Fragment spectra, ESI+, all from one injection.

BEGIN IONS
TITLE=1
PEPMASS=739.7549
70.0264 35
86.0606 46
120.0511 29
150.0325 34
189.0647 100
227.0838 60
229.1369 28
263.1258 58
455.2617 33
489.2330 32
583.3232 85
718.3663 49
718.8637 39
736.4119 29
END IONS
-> Fragments with one fitting formula: 86.0606 C4H8NO+. RT 233 s.

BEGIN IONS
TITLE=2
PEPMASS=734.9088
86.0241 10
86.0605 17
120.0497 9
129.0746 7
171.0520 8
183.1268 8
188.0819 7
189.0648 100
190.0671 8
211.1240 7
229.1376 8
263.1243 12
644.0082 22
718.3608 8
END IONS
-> Fragments with one fitting formula: 86.0605 C4H8NO+, 86.0241 C3H4NO2+. RT 234 s.

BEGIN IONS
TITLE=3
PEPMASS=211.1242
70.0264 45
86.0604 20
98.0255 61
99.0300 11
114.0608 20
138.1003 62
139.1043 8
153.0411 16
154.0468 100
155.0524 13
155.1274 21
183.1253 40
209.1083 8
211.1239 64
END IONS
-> No confident match or formula. RT 238 s.

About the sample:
Source: Staphylococcus sp.
MS platform: impact HD
Preparation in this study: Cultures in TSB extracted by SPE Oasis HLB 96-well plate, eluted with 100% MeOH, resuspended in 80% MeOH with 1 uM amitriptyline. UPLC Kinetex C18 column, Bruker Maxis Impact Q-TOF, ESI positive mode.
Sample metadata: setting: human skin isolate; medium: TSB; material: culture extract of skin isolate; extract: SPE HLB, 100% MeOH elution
Data set: Human Skin Microbiome Isolates
Keywords: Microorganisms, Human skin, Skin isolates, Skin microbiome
